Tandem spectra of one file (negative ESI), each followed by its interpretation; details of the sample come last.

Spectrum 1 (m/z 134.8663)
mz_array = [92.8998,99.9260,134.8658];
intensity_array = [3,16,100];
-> Likely inorganic or metal-containing ion. This scan alone may not settle the call. Estimated probability 0.78. The spectrum may be mixed. RT = 6.8 min CE 77.

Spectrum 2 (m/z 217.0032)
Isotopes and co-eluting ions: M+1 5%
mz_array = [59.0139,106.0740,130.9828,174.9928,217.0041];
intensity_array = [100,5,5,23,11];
assignment = ["C2H3O2- (C2H6O6S lost)","","H3O8- (C4H6S lost)","C2H7O7S- (C2H2O lost)","C4H9O8S- (precursor)"]
-> Best ion formula, uncertain: C4H9O8S-. Another ion of the same compound would help confirm this. Estimated probability 0.59. RT = 6.8 min CE 77.

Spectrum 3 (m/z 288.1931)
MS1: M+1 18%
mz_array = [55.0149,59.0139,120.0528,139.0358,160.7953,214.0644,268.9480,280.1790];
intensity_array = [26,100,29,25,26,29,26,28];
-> Best ion formula, uncertain: C13H26N3O4-. This scan alone may not settle the call. Some main peaks are unassigned, so the spectrum may be mixed. RT = 6.8 min CE 77.

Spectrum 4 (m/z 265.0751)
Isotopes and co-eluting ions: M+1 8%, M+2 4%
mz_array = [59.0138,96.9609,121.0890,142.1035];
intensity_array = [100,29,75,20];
assignment = ["C2H3O2-","HO4S- (C10H16O2 lost)","",""]
-> Ion C10H17O6S-, likely [M-H]- of C10H18O6S; structure open. This scan alone may not settle the call. Estimated probability 0.73. RT = 6.8 min CE 77.

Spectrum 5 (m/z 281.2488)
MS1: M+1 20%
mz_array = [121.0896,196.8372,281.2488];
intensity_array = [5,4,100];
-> The ion is C18H33O2-. This scan alone may not settle the call. RT = 6.8 min CE 77.

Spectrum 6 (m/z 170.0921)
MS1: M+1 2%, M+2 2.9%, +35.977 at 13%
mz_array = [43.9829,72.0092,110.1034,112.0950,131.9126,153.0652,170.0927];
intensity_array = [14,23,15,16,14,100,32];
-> Neutral losses: NH3 to 153.0652. RT = 6.8 min CE 77.

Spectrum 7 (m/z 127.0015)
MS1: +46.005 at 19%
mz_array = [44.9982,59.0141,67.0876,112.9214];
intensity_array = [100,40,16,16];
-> Reads as salt cluster ion (C3H4O4Na-). Estimated probability 0.97. RT = 6.9 min CE 77.

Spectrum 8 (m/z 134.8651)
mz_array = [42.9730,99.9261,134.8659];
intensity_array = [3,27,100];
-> Likely inorganic or metal-containing ion. This scan alone may not settle the call. Estimated probability 0.78. The spectrum may be mixed. RT = 6.9 min CE 77.

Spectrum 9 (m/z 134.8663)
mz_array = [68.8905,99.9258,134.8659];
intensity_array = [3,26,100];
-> Likely inorganic or metal-containing ion. This scan alone may not settle the call. Estimated probability 0.78. The spectrum may be mixed. RT = 6.9 min CE 77.

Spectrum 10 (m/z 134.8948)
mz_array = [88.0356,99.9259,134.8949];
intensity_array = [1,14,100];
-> Likely inorganic or metal-containing ion. This scan alone may not settle the call. Estimated probability 0.78. RT = 6.9 min CE 77.

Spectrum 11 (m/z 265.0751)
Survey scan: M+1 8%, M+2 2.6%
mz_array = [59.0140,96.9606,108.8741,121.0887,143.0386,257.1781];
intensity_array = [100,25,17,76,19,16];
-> Best ion formula, uncertain: C10H17O6S-. This scan alone may not settle the call. RT = 6.9 min CE 77.

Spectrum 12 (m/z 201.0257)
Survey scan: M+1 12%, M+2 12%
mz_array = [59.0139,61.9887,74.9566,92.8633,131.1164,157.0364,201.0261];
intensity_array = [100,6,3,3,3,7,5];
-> Candidate ion formulas, none certain: C5H13O4S2-, score 0.11. RT = 6.9 min CE 77.

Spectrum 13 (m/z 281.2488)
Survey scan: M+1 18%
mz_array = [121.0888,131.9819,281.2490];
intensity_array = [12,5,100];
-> The ion is C18H33O2-. This scan alone may not settle the call. RT = 6.9 min CE 77.

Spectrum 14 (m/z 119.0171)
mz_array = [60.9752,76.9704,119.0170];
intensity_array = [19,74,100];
assignment = ["CHOS- (C3H6O lost)","CHO2S- (C3H6 lost)","C4H7O2S- (precursor)"]
-> Best ion formula, uncertain: C4H7O2S-. Estimated probability 0.51. The spectrum may be mixed. RT = 6.9 min CE 77.

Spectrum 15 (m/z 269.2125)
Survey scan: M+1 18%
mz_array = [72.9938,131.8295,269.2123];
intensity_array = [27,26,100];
assignment = ["C2HO3- (C14H28 lost)","","C16H29O3- (precursor)"]
-> The ion is C16H29O3-. This scan alone may not settle the call. Estimated probability 0.91. RT = 7.0 min CE 77.

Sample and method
Sample origin: Escherichia coli
MS platform: Thermo Orbitrap Exploris 240
Sample metadata: strain: clinical isolate; dose: 4x MIC; time: 0 h; material: bacterial cell pellet
Project: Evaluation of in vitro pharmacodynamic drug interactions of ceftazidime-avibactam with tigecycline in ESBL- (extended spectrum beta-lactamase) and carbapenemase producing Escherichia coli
